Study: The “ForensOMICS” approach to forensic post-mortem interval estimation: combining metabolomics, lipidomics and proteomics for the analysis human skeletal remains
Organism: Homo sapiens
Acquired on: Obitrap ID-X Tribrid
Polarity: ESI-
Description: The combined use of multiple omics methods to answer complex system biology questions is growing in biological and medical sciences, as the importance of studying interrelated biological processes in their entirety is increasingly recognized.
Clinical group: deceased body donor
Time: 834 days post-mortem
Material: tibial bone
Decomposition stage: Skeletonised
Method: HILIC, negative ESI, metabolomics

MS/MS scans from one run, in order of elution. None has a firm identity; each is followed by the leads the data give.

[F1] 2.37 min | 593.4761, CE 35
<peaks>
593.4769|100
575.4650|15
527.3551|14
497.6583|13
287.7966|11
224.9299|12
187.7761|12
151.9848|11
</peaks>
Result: Ion formula C36H65O6-; adduct and structure open. This scan alone may not settle the call.

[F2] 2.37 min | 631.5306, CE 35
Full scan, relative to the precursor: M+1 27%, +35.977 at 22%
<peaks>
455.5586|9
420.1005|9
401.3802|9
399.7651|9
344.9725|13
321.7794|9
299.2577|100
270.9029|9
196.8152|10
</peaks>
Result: Ranked ion formulas (unconfirmed): C40H71O5- (score 0.17, explains 38%).

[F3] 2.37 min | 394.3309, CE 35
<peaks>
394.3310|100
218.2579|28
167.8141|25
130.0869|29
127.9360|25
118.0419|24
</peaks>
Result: Ion formula C24H44NO3-; adduct and structure open. This scan alone may not settle the call. The spectrum may be mixed.

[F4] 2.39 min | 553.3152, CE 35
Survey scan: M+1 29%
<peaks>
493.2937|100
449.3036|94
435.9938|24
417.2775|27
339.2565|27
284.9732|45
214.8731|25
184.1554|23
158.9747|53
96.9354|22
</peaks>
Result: Tentative composition C26H50O10P-. Another ion of the same compound would help confirm this. Estimated probability 0.60.
Peak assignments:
- 417.2775 = C22H42O5P-
- 449.3036 = C23H46O6P-
- 493.2937 = C24H46O8P- (C2H4O2 lost)

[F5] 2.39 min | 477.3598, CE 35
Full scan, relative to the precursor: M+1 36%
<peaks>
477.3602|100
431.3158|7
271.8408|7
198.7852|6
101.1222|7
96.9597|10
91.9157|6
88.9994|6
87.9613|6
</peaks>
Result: Tentative composition C29H49O5-. Another ion of the same compound would help confirm this.

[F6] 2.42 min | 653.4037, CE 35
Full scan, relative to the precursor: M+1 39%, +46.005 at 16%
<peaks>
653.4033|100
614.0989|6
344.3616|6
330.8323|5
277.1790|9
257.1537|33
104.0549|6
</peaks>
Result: C39H57O8-; most likely C39H58O8 as [M-H]-. No structure assigned. This scan alone may not settle the call. Estimated probability 0.77.
Ranked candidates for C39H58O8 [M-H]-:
- CC(C)(C)c1cc(C=CC(=O)OCC(CO)(CO)COC(=O)CCc2cc(C(C)(C)C)c(O)c(C(C)(C)C)c2)cc(C(C)(C)C)c1O (in silico): 0.15
- something else: 0.85
Peak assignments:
- 257.1537 = C17H21O2-
- 277.1790 = C17H25O3-
- 653.4033 = C39H57O8- (precursor)

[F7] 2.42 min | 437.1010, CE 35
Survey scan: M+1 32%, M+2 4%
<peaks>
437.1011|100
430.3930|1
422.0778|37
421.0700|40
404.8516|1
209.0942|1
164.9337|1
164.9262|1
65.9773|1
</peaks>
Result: Ranked ion formulas (unconfirmed): C19H21N2O8S- (score 0.22, explains 79%).

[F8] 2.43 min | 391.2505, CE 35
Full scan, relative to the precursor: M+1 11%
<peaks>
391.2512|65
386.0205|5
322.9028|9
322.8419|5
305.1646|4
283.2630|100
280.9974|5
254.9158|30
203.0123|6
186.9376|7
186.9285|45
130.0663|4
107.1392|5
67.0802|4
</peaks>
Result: C20H39O5S-; most likely C20H40O5S as [M-H]-. No structure assigned. Estimated probability 0.72.
Ranked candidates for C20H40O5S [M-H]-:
- 2-octadecanoyloxyethanesulfonic acid, CCCCCCCCCCCCCCCCCC(=O)OCCS(=O)(=O)O: 0.31
- something else: 0.69
Peak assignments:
- 283.2630 = C18H35O2-
- 391.2512 = C20H39O5S- (precursor)

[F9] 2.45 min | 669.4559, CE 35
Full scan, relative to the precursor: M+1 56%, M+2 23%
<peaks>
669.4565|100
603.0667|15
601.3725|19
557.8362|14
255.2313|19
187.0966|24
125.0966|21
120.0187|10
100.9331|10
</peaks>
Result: Ion formula C37H65O10-; adduct and structure open. This scan alone may not settle the call.

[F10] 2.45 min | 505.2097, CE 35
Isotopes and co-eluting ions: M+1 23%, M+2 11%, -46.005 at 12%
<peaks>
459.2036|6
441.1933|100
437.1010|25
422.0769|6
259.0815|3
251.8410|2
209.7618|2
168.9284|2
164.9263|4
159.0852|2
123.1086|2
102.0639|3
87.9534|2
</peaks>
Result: Ranked ion formulas (unconfirmed): C23H37O10S- (score 0.43, explains 46%); C26H33O10- (score 0.33, explains 42%). Precursor loses CH2O2 + H2O to 441.1933.

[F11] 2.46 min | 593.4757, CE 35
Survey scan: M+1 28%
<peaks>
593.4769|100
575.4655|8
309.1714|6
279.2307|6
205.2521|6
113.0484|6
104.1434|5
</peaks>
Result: C36H65O6-; most likely C36H66O6 as [M-H]-. No structure assigned. Class: Fatty Acyls. This scan alone may not settle the call. Estimated probability 0.90.
Peak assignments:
- 279.2307 = C18H31O2-
- 309.1714 = C17H25O5-
- 575.4655 = C36H63O5- (H2O lost)
- 593.4769 = C36H65O6- (precursor)

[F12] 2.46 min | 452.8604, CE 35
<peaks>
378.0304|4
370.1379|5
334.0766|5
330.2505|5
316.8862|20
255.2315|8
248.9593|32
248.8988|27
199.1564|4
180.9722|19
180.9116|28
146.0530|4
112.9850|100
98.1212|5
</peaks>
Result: Likely inorganic or metal-containing ion. Estimated probability 0.80. The spectrum may be mixed.

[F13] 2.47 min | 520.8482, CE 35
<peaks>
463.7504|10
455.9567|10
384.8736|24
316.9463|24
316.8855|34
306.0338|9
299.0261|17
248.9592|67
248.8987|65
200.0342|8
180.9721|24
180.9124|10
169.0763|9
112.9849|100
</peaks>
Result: Likely inorganic or metal-containing ion. Estimated probability 0.80. The spectrum may be mixed.

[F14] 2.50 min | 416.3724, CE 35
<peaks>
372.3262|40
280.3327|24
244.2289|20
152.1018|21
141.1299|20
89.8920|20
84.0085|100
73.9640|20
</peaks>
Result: Ranked ion formulas (unconfirmed): C24H50NO4- (score 0.61, explains 47%). Top candidate: [M-H]- of C24H51NO4. Assuming C24H50NO4-: assigned ions: 244.2289 C14H30NO2-, 84.0085 C3H2NO2-. The spectrum may be mixed.

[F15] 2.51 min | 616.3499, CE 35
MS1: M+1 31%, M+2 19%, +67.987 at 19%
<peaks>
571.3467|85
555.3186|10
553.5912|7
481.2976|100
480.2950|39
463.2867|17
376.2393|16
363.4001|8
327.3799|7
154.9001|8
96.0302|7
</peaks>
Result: Ranked ion formulas (unconfirmed): C34H50NO9- (score 0.27, explains 78%); C27H55NO12P- (score 0.15, explains 84%).

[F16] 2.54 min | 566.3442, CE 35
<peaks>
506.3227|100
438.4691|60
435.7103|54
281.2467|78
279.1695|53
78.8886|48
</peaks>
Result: Tentatively the lipid LPC 18:1 (C26H52NO7P, [M+HCOO]-). Estimated probability 0.58. The spectrum may be mixed.
Peak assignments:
- 279.1695 = C13H28O4P-
- 281.2467 = C18H33O2-
- 506.3227 = C25H49NO7P- (C2H4O2 lost)

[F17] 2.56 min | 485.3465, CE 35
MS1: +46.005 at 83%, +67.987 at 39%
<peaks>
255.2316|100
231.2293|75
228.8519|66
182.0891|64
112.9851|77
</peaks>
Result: Ion formula C27H49O7-; adduct and structure open. This scan alone may not settle the call. Much of the strong signal is not assigned to this ion.

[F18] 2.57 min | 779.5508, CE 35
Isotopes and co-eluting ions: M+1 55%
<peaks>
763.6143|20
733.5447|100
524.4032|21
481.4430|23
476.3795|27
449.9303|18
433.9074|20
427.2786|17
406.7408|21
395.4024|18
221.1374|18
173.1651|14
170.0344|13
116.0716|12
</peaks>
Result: Precursor loses CH2O2 to 733.5447.

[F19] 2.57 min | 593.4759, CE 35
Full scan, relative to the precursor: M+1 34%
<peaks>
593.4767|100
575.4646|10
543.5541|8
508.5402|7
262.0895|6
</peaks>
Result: Ion formula C36H65O6-; adduct and structure open. This scan alone may not settle the call.

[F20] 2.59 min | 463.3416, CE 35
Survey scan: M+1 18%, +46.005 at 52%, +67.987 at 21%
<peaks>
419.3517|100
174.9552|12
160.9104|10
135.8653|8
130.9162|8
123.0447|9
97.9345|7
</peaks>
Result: Tentative composition C28H47O5-. This scan alone may not settle the call. Estimated probability 0.85.
Ranked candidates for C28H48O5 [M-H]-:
- 5-Thca, CC(C)CCCC(C)C1CCC2C3C(O)CC4(C(=O)O)CC(O)CCC4(C)C3CC(O)C12C: 0.07
- CC(CCC(C)C1CCC2C3C(O)CC4CC(O)CCC4(C)C3CC(O)C12C)C(C)C(=O)O: 0.04
- something else: 0.89
Peak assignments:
- 123.0447 = C7H7O2-
- 419.3517 = C27H47O3- (CO2 lost)

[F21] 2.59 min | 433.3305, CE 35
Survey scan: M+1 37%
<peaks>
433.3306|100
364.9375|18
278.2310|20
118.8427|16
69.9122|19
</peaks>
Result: Ion formula C27H45O4-; adduct and structure open. This scan alone may not settle the call.

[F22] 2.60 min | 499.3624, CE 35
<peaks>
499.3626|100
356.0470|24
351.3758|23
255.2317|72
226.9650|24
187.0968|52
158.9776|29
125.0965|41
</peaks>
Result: Tentative composition C28H51O7-. The spectrum may be mixed.
Peak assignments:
- 125.0965 = C8H13O-
- 187.0968 = C9H15O4-
- 255.2317 = C16H31O2-
- 499.3626 = C28H51O7- (precursor)

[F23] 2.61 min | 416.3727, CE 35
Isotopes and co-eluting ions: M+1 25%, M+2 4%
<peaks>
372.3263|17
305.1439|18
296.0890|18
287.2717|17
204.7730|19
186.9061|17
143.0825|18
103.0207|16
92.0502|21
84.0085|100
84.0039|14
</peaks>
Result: Ranked ion formulas (unconfirmed): C24H50NO4- (score 0.54, explains 44%). Top candidate: [M-H]- of C24H51NO4. Assuming C24H50NO4-: fragment formulas: 287.2717 C21H35-, 92.0502 C6H6N-, 84.0085 C3H2NO2-.

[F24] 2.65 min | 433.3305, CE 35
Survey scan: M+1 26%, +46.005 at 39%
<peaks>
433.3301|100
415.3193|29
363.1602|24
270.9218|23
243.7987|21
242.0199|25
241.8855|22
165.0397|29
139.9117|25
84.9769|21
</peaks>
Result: Ion formula C27H45O4-; adduct and structure open. This scan alone may not settle the call. Much of the strong signal is not assigned to this ion.

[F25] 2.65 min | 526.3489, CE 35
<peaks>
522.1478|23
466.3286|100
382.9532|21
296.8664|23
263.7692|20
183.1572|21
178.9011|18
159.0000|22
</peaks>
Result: Ion formula C25H53NO8P-; adduct and structure open. This scan alone may not settle the call. Much of the strong signal is not assigned to this ion. The spectrum may be mixed.

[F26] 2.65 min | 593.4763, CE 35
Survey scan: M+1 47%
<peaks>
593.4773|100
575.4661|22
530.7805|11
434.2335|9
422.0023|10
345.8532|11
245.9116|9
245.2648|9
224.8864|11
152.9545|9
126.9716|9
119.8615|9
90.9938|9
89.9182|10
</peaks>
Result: Tentative composition C36H65O6-. This scan alone may not settle the call.

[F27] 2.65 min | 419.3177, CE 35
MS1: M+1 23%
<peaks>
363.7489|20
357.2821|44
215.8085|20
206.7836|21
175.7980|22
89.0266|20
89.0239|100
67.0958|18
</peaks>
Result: Tentative composition C26H43O4-. Another ion of the same compound would help confirm this.

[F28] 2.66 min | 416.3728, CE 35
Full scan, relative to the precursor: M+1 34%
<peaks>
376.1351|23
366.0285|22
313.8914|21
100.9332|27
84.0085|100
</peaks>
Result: Ranked ion formulas (unconfirmed): C24H50NO4- (score 0.13, explains 34%).

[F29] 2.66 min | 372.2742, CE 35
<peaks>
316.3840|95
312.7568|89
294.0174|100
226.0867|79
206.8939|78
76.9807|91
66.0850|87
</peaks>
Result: Tentative composition C20H38NO5-. This scan alone may not settle the call. Much of the strong signal is not assigned to this ion.
